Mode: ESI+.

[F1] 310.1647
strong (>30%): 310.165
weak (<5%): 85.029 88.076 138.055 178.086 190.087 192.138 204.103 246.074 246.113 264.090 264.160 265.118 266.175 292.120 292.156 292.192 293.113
Ion formula probably C16H24NO5+. This ion alone may not settle the call. Elutes at 1.6 min.

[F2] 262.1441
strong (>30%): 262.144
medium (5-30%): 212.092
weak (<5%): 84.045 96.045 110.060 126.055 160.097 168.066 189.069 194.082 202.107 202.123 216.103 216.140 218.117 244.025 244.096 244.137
Ion formula probably C15H20NO3+. A better scan would help confirm this. Elutes at 1.6 min.

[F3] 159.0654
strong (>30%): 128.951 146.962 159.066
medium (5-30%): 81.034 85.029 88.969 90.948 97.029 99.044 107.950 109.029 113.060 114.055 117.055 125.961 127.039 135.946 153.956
Ion formula C7H11O4+; adduct and structure open. Possibly formed in the source. Elutes at 1.6 min.

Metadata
Organism listed for the study: Coral reef
Sample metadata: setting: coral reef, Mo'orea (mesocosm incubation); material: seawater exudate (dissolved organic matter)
Project: IIN - Coral Reef Metabolites Moorea
